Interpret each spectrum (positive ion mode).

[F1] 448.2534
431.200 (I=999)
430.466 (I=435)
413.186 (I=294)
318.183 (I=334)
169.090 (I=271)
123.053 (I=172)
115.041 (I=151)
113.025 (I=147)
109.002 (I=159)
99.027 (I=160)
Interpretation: Best ion formula, uncertain: C21H38NO9+. A better scan would help confirm this. Eluted at 3.3 min.

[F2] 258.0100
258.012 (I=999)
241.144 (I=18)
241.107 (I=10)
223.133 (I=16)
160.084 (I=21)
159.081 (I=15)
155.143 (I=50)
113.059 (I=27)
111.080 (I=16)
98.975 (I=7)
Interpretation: Formula: undetermined. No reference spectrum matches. Eluted at 2.9 min.

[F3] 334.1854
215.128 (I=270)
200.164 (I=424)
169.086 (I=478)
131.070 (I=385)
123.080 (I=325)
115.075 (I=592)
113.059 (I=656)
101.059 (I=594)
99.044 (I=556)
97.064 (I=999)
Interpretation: Composition C15H28NO7+; not identified further. A better scan would help confirm this. Confidence 0.95. Eluted at 3.4 min.
Fragment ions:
- m/z 97.064 C6H9O+
- m/z 99.044 C5H7O2+
- m/z 101.059 C5H9O2+
- m/z 113.059 C6H9O2+
- m/z 115.075 C6H11O2+
- m/z 123.080 C8H11O+
- m/z 131.070 C6H11O3+
- m/z 169.086 C9H13O3+
- m/z 200.164 C11H22NO2+
- m/z 215.128 C11H19O4+

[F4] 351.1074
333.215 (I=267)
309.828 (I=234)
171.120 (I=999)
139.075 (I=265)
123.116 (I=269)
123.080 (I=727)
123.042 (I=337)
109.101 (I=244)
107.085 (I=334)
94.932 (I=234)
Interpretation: Fragments with one fitting formula: 123.116 C9H15+, 109.101 C8H13+, 107.085 C8H11+. Formula: undetermined. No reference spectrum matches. Eluted at 2.5 min.

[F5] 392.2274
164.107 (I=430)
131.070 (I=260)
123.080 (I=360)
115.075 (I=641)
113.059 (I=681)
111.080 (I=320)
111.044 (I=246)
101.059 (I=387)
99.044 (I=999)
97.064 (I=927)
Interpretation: Best ion formula, uncertain: C18H34NO8+. Confidence 0.64. Eluted at 3.0 min.
Fragment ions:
- m/z 97.064 C6H9O+
- m/z 99.044 C5H7O2+
- m/z 101.059 C5H9O2+
- m/z 111.044 C6H7O2+
- m/z 111.080 C7H11O+
- m/z 113.059 C6H9O2+
- m/z 115.075 C6H11O2+
- m/z 123.080 C8H11O+
- m/z 131.070 C6H11O3+
- m/z 164.107 C10H14NO+

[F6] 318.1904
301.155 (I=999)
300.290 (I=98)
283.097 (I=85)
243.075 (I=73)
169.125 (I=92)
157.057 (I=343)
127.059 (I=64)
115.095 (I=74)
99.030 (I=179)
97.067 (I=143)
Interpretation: Composition C15H28NO6+; not identified further. A better scan would help confirm this. Eluted at 2.9 min.

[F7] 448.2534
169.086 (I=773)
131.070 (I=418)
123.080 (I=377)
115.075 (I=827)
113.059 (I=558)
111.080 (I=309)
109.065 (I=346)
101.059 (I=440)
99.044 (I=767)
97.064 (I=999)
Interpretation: Best ion formula, uncertain: C21H38NO9+. Confidence 0.59. Eluted at 3.3 min.
Fragment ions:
- m/z 97.064 C6H9O+
- m/z 99.044 C5H7O2+
- m/z 101.059 C5H9O2+
- m/z 109.065 C7H9O+
- m/z 111.080 C7H11O+
- m/z 113.059 C6H9O2+
- m/z 115.075 C6H11O2+
- m/z 123.080 C8H11O+
- m/z 131.070 C6H11O3+
- m/z 169.086 C9H13O3+

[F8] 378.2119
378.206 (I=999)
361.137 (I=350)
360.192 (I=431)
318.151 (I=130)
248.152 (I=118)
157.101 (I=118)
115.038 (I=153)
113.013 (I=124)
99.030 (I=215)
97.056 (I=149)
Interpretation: Fragments with one fitting formula: 157.101 C12H13+, 115.038 C5H7O3+. Formula: undetermined. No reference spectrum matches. Eluted at 2.8 min.

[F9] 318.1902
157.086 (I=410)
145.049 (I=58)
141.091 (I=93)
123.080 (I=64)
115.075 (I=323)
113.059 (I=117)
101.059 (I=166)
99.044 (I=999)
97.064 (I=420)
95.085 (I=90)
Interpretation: Likely formula C15H24O6 ([M+NH4]+, ion C15H28NO6+). Confidence 0.87. Eluted at 3.1 min.
Chance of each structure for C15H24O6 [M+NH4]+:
- CC=COC1C(C2COC(C)(C)O2)OC2OC(C)(C)OC21 (0.11)
- none of these (0.89)
Fragment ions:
- m/z 95.085 C7H11+
- m/z 97.064 C6H9O+
- m/z 99.044 C5H7O2+
- m/z 101.059 C5H9O2+
- m/z 113.059 C6H9O2+
- m/z 115.075 C6H11O2+
- m/z 123.080 C8H11O+
- m/z 141.091 C8H13O2+
- m/z 145.049 C6H9O4+
- m/z 157.086 C8H13O3+

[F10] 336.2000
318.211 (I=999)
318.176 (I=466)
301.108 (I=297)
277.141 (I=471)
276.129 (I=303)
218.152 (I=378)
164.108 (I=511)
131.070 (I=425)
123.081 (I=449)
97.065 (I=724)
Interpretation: Best ion formula, uncertain: C15H30NO7+. This ion alone may not settle the call. Eluted at 3.0 min.

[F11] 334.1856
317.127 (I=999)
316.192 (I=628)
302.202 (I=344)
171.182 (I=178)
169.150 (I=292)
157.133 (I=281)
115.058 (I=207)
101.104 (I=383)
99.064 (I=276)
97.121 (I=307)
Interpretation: Composition C15H28NO7+; not identified further. A better scan would help confirm this. Much of the strong signal is not assigned to this ion. Eluted at 2.4 min.

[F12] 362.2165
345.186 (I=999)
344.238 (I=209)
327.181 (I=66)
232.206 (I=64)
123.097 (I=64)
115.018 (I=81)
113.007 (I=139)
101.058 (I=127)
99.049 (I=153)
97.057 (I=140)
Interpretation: Composition C17H32NO7+; not identified further. A better scan would help confirm this. Eluted at 3.1 min.

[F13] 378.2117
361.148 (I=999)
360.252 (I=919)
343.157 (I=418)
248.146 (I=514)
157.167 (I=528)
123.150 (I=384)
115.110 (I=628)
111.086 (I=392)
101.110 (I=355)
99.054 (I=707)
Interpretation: Best ion formula, uncertain: C17H32NO8+. A better scan would help confirm this. Much of the strong signal is not assigned to this ion. Eluted at 3.3 min.

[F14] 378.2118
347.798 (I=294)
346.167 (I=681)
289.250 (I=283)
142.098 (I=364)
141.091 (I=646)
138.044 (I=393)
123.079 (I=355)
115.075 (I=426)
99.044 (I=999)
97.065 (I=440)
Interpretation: Best ion formula, uncertain: C17H32NO8+. This ion alone may not settle the call. Eluted at 2.6 min.

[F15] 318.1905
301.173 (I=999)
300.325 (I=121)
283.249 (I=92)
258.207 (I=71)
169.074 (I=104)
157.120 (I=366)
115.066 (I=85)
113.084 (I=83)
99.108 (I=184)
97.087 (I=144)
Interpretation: Composition C15H28NO6+; not identified further. A better scan would help confirm this. Much of the strong signal is not assigned to this ion. Eluted at 3.3 min.

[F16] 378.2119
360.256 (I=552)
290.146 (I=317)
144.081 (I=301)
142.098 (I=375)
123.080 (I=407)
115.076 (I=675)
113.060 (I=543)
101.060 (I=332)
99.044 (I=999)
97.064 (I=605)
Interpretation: Fragments with one fitting formula: 144.081 C10H10N+, 142.098 C6H12N3O+, 115.076 C6H11O2+, 113.060 C6H9O2+, 101.060 C5H9O2+, 99.044 C5H7O2+. Ranked ion formulas (unconfirmed): C18H28N5O4+ (score 0.12, explains 70%). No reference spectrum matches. Eluted at 2.8 min.

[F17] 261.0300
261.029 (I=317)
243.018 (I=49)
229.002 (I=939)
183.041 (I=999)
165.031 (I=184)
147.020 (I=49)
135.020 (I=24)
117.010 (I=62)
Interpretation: Likely metal adduct ion. Confidence 0.72. Eluted at 2.5 min.

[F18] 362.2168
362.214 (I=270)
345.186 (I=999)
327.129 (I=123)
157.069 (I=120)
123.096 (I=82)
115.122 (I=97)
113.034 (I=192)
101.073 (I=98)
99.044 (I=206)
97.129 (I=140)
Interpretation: Composition C17H32NO7+; not identified further. A better scan would help confirm this. Eluted at 3.2 min.

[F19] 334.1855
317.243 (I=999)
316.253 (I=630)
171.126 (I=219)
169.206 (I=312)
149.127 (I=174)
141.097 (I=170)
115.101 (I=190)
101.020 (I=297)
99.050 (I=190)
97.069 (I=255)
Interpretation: Composition C15H28NO7+; not identified further. A better scan would help confirm this. Much of the strong signal is not assigned to this ion. Eluted at 3.2 min.

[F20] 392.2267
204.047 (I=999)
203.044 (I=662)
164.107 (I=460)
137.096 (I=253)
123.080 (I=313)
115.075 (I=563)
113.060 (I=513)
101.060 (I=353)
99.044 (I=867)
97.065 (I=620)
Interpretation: Fragments with one fitting formula: 164.107 C10H14NO+, 137.096 C9H13O+, 123.080 C8H11O+, 115.075 C6H11O2+, 113.060 C6H9O2+, 101.060 C5H9O2+, 99.044 C5H7O2+, 97.065 C6H9O+. Formula: undetermined. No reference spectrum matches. Eluted at 3.1 min.

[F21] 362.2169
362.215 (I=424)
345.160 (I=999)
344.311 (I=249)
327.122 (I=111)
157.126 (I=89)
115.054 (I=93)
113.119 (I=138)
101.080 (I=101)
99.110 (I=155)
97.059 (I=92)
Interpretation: Composition C17H32NO7+; not identified further. A better scan would help confirm this. Eluted at 2.9 min.

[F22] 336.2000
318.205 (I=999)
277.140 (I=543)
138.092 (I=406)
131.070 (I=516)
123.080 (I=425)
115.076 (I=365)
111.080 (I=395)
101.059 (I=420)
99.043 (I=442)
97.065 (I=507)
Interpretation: Best ion formula, uncertain: C15H30NO7+. This ion alone may not settle the call. Confidence 0.74. Eluted at 3.2 min.
Fragment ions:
- m/z 97.065 C6H9O+
- m/z 99.043 C5H7O2+
- m/z 101.059 C5H9O2+
- m/z 111.080 C7H11O+
- m/z 115.076 C6H11O2+
- m/z 123.080 C8H11O+
- m/z 131.070 C6H11O3+
- m/z 138.092 C8H12NO+

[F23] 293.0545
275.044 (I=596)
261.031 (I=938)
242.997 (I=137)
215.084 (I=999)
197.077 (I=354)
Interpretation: Likely inorganic or metal-containing ion. A better scan would help confirm this. Confidence 0.78. Eluted at 2.5 min.

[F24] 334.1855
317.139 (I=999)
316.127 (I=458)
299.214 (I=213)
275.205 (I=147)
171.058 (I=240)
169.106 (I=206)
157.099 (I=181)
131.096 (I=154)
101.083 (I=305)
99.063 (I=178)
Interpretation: Composition C15H28NO7+; not identified further. A better scan would help confirm this. Much of the strong signal is not assigned to this ion. Eluted at 2.8 min.

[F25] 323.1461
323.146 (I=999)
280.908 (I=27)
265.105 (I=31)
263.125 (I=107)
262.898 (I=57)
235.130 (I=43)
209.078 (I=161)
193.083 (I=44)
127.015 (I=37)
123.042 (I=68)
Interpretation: Likely formula C15H24O6 ([M+Na]+, ion C15H24NaO6+). Confidence 0.74. Eluted at 2.7 min.
Fragment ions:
- m/z 123.042 C5H8NaO2+
- m/z 193.083 C9H14NaO3+
- m/z 209.078 C9H14NaO4+
- m/z 235.130 C12H20NaO3+ (C3H4O3 lost)
- m/z 263.125 C13H20NaO4+ (C2H4O2 lost)
- m/z 265.105 C12H18NaO5+ (C3H6O lost)
- m/z 323.146 precursor

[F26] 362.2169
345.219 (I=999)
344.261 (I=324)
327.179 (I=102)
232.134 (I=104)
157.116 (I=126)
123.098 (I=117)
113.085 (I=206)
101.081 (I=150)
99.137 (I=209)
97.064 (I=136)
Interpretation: Composition C17H32NO7+; not identified further. A better scan would help confirm this. Much of the strong signal is not assigned to this ion. Eluted at 3.4 min.

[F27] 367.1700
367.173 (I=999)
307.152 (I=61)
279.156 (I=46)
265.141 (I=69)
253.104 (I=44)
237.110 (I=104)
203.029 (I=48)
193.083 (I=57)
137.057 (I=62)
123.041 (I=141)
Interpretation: Likely formula C17H28O7 ([M+Na]+, ion C17H28NaO7+). Confidence 0.84. Eluted at 2.7 min.
Fragment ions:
- m/z 123.041 C5H8NaO2+
- m/z 137.057 C6H10NaO2+
- m/z 193.083 C9H14NaO3+
- m/z 237.110 C11H18NaO4+
- m/z 253.104 C11H18NaO5+
- m/z 265.141 C13H22NaO4+
- m/z 279.156 C14H24NaO4+ (C3H4O3 lost)
- m/z 307.152 C15H24NaO5+ (C2H4O2 lost)
- m/z 367.173 precursor

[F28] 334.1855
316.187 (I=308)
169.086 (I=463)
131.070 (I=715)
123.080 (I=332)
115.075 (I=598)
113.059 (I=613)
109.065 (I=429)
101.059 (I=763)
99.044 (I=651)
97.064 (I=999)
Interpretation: Likely formula C15H24O7 ([M+NH4]+, ion C15H28NO7+). A better scan would help confirm this. Confidence 0.75. Eluted at 3.2 min.
Fragment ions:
- m/z 97.064 C6H9O+
- m/z 99.044 C5H7O2+
- m/z 101.059 C5H9O2+
- m/z 109.065 C7H9O+
- m/z 113.059 C6H9O2+
- m/z 115.075 C6H11O2+
- m/z 123.080 C8H11O+
- m/z 131.070 C6H11O3+
- m/z 169.086 C9H13O3+

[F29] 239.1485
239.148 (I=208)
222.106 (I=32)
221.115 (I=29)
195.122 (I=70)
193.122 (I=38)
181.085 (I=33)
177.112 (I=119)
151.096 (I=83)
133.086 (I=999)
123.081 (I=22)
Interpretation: Likely pentaethylene glycol, OCCOCCOCCOCCOCCO (C10H22O6, [M+H]+). Class: Organooxygen compounds. Confidence 0.89. Eluted at 2.5 min.
Chance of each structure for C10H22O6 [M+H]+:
- pentaethylene glycol, OCCOCCOCCOCCOCCO (0.89)
- none of these (0.11)
Fragment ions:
- m/z 133.086 C6H13O3+ from *CCOCCOCCO
- m/z 151.096 C6H15O4+ from *OCCOCCOCCO
- m/z 177.112 C8H17O4+ from *CCOCCOCCOCCO
- m/z 195.122 C8H19O5+ (C2H4O lost)
- m/z 239.148 precursor

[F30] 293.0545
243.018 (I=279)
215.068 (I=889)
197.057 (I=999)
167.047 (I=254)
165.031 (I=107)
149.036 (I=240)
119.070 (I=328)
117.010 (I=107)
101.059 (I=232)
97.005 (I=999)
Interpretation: Likely inorganic or metal-containing ion. A better scan would help confirm this. Confidence 0.78. Eluted at 2.5 min.

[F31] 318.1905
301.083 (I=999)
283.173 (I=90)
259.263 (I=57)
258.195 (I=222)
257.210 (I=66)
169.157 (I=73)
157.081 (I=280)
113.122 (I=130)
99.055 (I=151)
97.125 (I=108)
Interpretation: Composition C15H28NO6+; not identified further. A better scan would help confirm this. Much of the strong signal is not assigned to this ion. Eluted at 3.4 min.

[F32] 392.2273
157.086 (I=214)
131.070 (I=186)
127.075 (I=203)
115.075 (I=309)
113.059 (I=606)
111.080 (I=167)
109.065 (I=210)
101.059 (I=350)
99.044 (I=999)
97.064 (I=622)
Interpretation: Best ion formula, uncertain: C18H34NO8+. Confidence 0.64. Eluted at 3.3 min.
Fragment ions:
- m/z 97.064 C6H9O+
- m/z 99.044 C5H7O2+
- m/z 101.059 C5H9O2+
- m/z 109.065 C7H9O+
- m/z 111.080 C7H11O+
- m/z 113.059 C6H9O2+
- m/z 115.075 C6H11O2+
- m/z 127.075 C7H11O2+
- m/z 131.070 C6H11O3+
- m/z 157.086 C8H13O3+

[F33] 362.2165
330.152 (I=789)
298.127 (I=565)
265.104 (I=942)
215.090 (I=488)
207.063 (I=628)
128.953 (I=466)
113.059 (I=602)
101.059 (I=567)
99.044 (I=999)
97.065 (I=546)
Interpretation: Best ion formula, uncertain: C17H32NO7+. Eluted at 2.7 min.

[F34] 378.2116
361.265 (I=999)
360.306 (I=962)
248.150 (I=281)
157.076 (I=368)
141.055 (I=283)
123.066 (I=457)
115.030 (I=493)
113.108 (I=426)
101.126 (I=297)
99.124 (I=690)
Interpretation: Best ion formula, uncertain: C17H32NO8+. A better scan would help confirm this. Much of the strong signal is not assigned to this ion. Eluted at 3.1 min.

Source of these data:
Instrument: LTQ Velos ETD
Sample: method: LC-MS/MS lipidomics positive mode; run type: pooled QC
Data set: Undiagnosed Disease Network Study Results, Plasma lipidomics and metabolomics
